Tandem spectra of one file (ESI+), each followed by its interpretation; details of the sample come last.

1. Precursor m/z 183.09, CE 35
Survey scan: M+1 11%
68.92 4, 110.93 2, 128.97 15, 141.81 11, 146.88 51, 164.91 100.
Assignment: Tentative composition C6H15O6+. This spectrum alone may not be enough to confirm it. RT 3297 s.

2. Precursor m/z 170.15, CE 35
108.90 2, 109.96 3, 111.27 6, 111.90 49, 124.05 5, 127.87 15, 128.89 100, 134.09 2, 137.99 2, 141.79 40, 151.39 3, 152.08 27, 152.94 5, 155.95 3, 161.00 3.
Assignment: Tentative composition C10H20NO+. This spectrum alone may not be enough to confirm it. RT 3298 s.

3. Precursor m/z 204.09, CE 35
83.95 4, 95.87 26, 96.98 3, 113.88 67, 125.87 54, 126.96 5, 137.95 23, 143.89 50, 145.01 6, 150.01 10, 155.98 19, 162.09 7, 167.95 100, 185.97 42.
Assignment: Tentative composition C8H14NO5+. This spectrum alone may not be enough to confirm it. RT 3337 s.

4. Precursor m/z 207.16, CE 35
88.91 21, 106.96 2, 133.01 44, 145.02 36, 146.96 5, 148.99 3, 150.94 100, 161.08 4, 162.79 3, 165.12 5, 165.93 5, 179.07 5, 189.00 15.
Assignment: Tentative composition C10H23O4+. This spectrum alone may not be enough to confirm it. RT 3350 s.

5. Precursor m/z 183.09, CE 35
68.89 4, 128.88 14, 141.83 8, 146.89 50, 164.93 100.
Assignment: Tentative composition C6H15O6+. This spectrum alone may not be enough to confirm it. RT 3353 s.

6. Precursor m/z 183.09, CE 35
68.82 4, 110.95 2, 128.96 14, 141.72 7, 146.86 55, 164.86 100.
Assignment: Tentative composition C6H15O6+. This spectrum alone may not be enough to confirm it. RT 3386 s.

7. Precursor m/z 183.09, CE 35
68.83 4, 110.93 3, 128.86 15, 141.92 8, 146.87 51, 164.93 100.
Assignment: Tentative composition C6H15O6+. This spectrum alone may not be enough to confirm it. RT 3439 s.

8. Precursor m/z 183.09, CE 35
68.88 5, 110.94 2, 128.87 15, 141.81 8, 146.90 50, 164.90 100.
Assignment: Tentative composition C6H15O6+. This spectrum alone may not be enough to confirm it. RT 3474 s.

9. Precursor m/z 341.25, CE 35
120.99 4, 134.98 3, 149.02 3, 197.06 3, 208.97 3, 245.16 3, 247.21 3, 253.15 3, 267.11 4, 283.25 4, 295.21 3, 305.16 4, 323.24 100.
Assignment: Tentative composition C23H33O2+. This spectrum alone may not be enough to confirm it. RT 3506 s.

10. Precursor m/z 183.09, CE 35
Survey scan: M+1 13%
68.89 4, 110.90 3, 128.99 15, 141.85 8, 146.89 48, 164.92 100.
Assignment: Tentative composition C6H15O6+. This spectrum alone may not be enough to confirm it. RT 3527 s.

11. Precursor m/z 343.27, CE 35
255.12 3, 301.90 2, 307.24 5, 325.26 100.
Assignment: Tentative composition C20H39O2S+. This spectrum alone may not be enough to confirm it. RT 3536 s.

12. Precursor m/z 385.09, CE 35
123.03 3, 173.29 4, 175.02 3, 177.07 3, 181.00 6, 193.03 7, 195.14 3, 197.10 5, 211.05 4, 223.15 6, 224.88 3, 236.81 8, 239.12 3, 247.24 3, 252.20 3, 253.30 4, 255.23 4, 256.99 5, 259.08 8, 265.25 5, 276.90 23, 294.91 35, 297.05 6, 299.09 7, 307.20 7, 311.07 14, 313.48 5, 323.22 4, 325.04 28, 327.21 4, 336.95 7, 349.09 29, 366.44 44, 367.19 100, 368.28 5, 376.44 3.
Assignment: Tentative composition C20H17O8+. This spectrum alone may not be enough to confirm it. RT 3542 s.

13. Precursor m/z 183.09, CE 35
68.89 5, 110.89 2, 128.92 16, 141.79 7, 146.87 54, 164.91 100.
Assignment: Tentative composition C6H15O6+. This spectrum alone may not be enough to confirm it. RT 3557 s.

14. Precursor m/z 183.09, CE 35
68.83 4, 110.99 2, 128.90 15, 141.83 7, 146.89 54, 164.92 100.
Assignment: Tentative composition C6H15O6+. This spectrum alone may not be enough to confirm it. RT 3621 s.

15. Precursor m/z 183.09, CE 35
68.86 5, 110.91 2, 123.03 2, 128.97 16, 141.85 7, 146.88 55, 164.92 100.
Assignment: Tentative composition C6H15O6+. This spectrum alone may not be enough to confirm it. RT 3648 s.

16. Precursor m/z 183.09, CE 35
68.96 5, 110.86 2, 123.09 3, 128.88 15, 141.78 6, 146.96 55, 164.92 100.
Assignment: Tentative composition C6H15O6+. This spectrum alone may not be enough to confirm it. RT 3705 s.

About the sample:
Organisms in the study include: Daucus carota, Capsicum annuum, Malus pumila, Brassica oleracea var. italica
MS platform: LTQ-FT (Thermo Fisher Scientific)
Run details: isolate: KDRI2022_SE62_KP001; tissue: fruit; organism: Malus pumila
Project: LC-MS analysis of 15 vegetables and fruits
